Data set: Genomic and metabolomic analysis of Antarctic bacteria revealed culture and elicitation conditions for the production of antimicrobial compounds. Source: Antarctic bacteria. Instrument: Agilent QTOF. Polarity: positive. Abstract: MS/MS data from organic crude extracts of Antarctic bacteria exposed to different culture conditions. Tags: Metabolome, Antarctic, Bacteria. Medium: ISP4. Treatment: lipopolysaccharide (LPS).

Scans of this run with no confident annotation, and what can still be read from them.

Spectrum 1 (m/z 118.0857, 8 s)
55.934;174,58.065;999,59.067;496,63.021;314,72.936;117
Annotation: Ion formula C5H12NO2+; adduct and structure open. Some main peaks are unassigned, so the spectrum may be mixed.

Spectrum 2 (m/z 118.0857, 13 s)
55.933;197,57.055;258,58.065;999 <C3H8N+ loss of C2H4O2>,60.988;41,66.929;132
Annotation: Ion formula C5H12NO2+; adduct and structure open. This scan alone may not settle the call. Estimated probability 0.97.

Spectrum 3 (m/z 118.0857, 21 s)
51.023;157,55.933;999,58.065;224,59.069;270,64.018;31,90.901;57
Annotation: Ion formula C5H12NO2+; adduct and structure open. Some main peaks are unassigned, so the spectrum may be mixed.

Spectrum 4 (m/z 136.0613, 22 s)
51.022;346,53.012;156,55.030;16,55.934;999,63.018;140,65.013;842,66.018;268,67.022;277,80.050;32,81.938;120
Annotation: Ion formula C5H6N5+; adduct and structure open. Some main peaks are unassigned, so the spectrum may be mixed.

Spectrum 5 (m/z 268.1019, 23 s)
55.025;162,65.013;194 <C3HN2+>,66.036;96,77.038;143 <C6H5+ loss of C4H9N5O4>,81.055;85,92.022;136,93.029;137,110.052;79,119.034;999,146.925;126
Annotation: C10H14N5O4+; most likely C10H13N5O4 as [M+H]+. No structure assigned. Estimated probability 0.88.

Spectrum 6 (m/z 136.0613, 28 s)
51.940;47,53.014;172 <C2HN2+ loss of C3H5N3>,55.934;486,60.985;93,65.012;999 <C3HN2+ loss of C2H5N3>,66.019;260,67.028;278 <C3H3N2+ loss of C2H3N3>
Annotation: Tentative composition C5H6N5+. Estimated probability 0.83.

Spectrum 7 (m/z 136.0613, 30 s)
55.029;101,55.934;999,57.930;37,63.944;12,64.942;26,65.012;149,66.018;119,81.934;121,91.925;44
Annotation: Tentative composition C5H6N5+. Some main peaks are unassigned, so the spectrum may be mixed.

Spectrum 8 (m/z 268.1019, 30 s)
53.015;221 <C2HN2+>,55.020;232,57.033;365 <C3H5O+>,67.027;340,71.012;193 <C3H3O2+ loss of C7H11N5O2>,92.021;999,119.035;963,119.065;22,120.037;659
Annotation: Likely Adenosine, Nc1ncnc2c1ncn2C1OC(CO)C(O)C1O (C10H13N5O4, [M+H]+). Likely class: Purine nucleosides. Estimated probability 0.75.
Structure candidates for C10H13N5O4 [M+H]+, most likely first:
- 0.75 Adenosine, Nc1ncnc2c1ncn2C1OC(CO)C(O)C1O
- 0.25 something else

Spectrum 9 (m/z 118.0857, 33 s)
50.018;490,55.934;243,56.051;33,58.064;999 <C3H8N+ loss of C2H4O2>
Annotation: Tentative composition C5H12NO2+. Likely class: Carboxylic acids and derivatives. Estimated probability 0.89.

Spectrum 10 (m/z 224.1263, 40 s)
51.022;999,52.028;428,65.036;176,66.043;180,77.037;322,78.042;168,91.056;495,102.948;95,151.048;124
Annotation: Ion formula C12H18NO3+; adduct and structure open. This scan alone may not settle the call. Some main peaks are unassigned, so the spectrum may be mixed.

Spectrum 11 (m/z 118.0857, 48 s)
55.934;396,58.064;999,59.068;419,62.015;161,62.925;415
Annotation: Ion formula C5H12NO2+; adduct and structure open. Some main peaks are unassigned, so the spectrum may be mixed.

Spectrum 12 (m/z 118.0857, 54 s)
55.934;543,56.049;135 <C3H6N+ loss of C2H6O2>,57.054;40,58.064;999 <C3H8N+ loss of C2H4O2>,60.987;118
Annotation: Tentative composition C5H12NO2+. Likely class: Carboxylic acids and derivatives. Estimated probability 0.89.

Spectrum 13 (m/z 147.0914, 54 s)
50.015;205,51.023;999 <C4H3+ loss of C5H8N2>,52.031;145,64.017;71 <C4H2N+ loss of C5H9N>,77.039;535 <C6H5+ phenyl>,78.043;205,89.037;67 <C7H5+ loss of C2H6N2>,91.054;140 <C7H7+ loss of C2H4N2>,104.046;99,118.049;63
Annotation: Likely Dimethylbenzimidazole, Cc1cc2nc[nH]c2cc1C (C9H10N2, [M+H]+). Estimated probability 0.72.
Structure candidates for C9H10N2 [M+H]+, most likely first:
- 0.72 Dimethylbenzimidazole, Cc1cc2nc[nH]c2cc1C
- 0.28 something else

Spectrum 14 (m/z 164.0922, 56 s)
55.028;181 <C2H3N2+ loss of C5H7N3>,65.012;502 <C3HN2+ loss of C4H9N3>,66.021;999,67.028;138 <C3H3N2+ loss of C4H7N3>,79.029;133 <C4H3N2+ loss of C3H7N3>,80.040;193,92.023;106 <C4H2N3+ loss of C3H8N2>,93.034;107,112.900;142,121.055;230
Annotation: Likely 6-dimethylaminopurine, CN(C)c1ncnc2nc[nH]c12 (C7H9N5, [M+H]+). Estimated probability 0.84.
Structure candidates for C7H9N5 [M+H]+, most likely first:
- 0.84 6-dimethylaminopurine, CN(C)c1ncnc2nc[nH]c12
- 0.16 something else

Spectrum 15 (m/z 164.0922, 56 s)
52.017;691 <C3H2N+ loss of C4H8N4>,53.014;405 <C2HN2+ loss of C5H9N3>,54.022;224,55.028;198 <C2H3N2+ loss of C5H7N3>,65.012;999 <C3HN2+ loss of C4H9N3>,65.942;212,66.022;902,67.027;430,93.031;376,94.037;703
Annotation: C7H10N5+; most likely C7H9N5 as [M+H]+. No structure assigned. Estimated probability 0.89.
Structure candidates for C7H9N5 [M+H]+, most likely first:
- 0.31 6-dimethylaminopurine, CN(C)c1ncnc2nc[nH]c12
- 0.05 N-ethyl-7H-purin-6-amine, CCNc1ncnc2nc[nH]c12
- 0.64 something else

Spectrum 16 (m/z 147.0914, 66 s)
50.013;96,51.023;999 <C4H3+ loss of C5H8N2>,63.022;60 <C5H3+ loss of C4H8N2>,64.020;71,75.019;62,76.972;60,77.038;340 <C6H5+ phenyl>,78.038;153,89.039;61 <C7H5+ loss of C2H6N2>,104.047;129
Annotation: Likely Dimethylbenzimidazole, Cc1cc2nc[nH]c2cc1C (C9H10N2, [M+H]+). Estimated probability 0.71.
Structure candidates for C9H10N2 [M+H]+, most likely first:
- 0.71 Dimethylbenzimidazole, Cc1cc2nc[nH]c2cc1C
- 0.29 something else

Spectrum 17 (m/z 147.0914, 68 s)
51.023;999 <C4H3+ loss of C5H8N2>,52.025;180,55.932;141,58.064;219 <C3H8N+ loss of C6H3N>,64.016;207,65.039;181 <C5H5+ loss of C4H6N2>,74.011;160,77.036;274,78.039;172,104.047;159
Annotation: C9H11N2+; most likely C9H10N2 as [M+H]+. No structure assigned. This scan alone may not settle the call. Estimated probability 0.77.
Structure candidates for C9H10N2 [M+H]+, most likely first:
- 0.47 Dimethylbenzimidazole, Cc1cc2nc[nH]c2cc1C
- 0.05 1,3-Dimethylpyrrolo[1,2-a]pyrazine, Cc1cn2cccc2c(C)n1
- 0.04 3,4-Dimethylpyrrolo[1,2-a]pyrazine, Cc1ncc2cccn2c1C
- 0.44 something else

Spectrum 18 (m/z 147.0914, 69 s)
50.017;308,51.022;999 <C4H3+ loss of C5H8N2>,52.024;122,54.032;131 <C3H4N+ loss of C6H7N>,63.022;146 <C5H3+ loss of C4H8N2>,64.027;120,65.038;89 <C5H5+ loss of C4H6N2>,77.038;195 <C6H5+ loss of C3H6N2>,89.040;96 <C7H5+ loss of C2H6N2>,91.053;165 <C7H7+ loss of C2H4N2>
Annotation: Tentatively Dimethylbenzimidazole, Cc1cc2nc[nH]c2cc1C (C9H10N2, [M+H]+). Estimated probability 0.69.
Structure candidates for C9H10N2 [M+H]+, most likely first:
- 0.69 Dimethylbenzimidazole, Cc1cc2nc[nH]c2cc1C
- 0.31 something else

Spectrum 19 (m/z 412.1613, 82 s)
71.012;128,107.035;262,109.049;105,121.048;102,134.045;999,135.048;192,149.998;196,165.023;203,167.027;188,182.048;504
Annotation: Low-mass fragments fit 71.012 C3H3O2+. No confident formula. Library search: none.

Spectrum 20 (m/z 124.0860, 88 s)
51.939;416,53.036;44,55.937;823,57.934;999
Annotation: Likely inorganic or metal-containing ion. Estimated probability 0.80.

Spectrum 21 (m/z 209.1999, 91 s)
52.029;39,55.054;999 <C4H7+ loss of C9H18N2>,77.038;187 <C6H5+ loss of C7H20N2>,85.941;271,91.053;317 <C7H7+ loss of C6H18N2>,152.056;51
Annotation: Tentative composition C13H25N2+. Estimated probability 0.78.

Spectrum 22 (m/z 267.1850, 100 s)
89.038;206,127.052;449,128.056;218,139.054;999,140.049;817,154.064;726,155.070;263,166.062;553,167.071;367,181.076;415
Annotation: Likely calcium adduct ion: CaC14H29NO+. Estimated probability 0.55.

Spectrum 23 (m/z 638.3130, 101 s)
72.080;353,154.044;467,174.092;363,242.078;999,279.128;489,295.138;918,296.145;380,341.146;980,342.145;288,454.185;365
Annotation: Low-mass fragments fit 72.080 C4H10N+. No confident formula. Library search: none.

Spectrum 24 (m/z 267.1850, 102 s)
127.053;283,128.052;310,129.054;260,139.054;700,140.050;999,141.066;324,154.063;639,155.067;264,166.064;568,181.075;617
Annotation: Likely calcium adduct ion: CaC14H29NO+. Estimated probability 0.55.

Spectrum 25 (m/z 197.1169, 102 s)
51.021;276,53.039;388 <C4H5+ loss of C7H12O3>,55.017;353 <C3H3O+ loss of C8H14O2>,55.054;206 <C4H7+ loss of C7H10O3>,65.039;758 <C5H5+ loss of C6H12O3>,66.047;423,68.992;314,70.001;207,77.038;999 <C6H5+ loss of C5H12O3>,79.054;475 <C6H7+ loss of C5H10O3>
Annotation: C11H17O3+; most likely C11H16O3 as [M+H]+. No structure assigned. Estimated probability 0.77.

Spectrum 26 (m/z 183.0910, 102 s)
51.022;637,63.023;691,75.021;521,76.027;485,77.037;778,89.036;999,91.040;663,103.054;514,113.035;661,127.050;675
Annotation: Ion formula C12H11N2+; adduct and structure open. This scan alone may not settle the call. Some main peaks are unassigned, so the spectrum may be mixed.

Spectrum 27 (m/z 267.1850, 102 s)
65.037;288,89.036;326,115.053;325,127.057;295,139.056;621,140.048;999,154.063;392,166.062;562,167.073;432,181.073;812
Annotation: Likely calcium adduct ion: CaC14H29NO+. Estimated probability 0.55.

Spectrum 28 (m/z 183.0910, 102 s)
51.023;862 <C4H3+ loss of C8H8N2>,63.023;658 <C5H3+ loss of C7H8N2>,65.040;518 <C5H5+ loss of C7H6N2>,75.020;455,77.038;465 <C6H5+ loss of C6H6N2>,89.038;999 <C7H5+ loss of C5H6N2>,101.036;378,113.036;323,128.050;302 <C9H6N+ loss of C3H5N>,140.054;455
Annotation: Tentative composition C12H11N2+. Estimated probability 0.58.
Structure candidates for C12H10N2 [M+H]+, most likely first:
- 0.20 5,10-dihydrophenazine, c1ccc2c(c1)Nc1ccccc1N2
- 0.80 something else

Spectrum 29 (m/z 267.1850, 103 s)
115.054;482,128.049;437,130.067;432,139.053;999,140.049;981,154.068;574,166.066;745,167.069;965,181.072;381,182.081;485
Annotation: Likely calcium adduct ion: CaC14H29NO+. Estimated probability 0.55.

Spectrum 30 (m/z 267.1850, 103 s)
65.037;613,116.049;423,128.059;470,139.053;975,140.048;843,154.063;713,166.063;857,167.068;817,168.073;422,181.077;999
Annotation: Likely calcium adduct ion: CaC14H29NO+. Estimated probability 0.55.
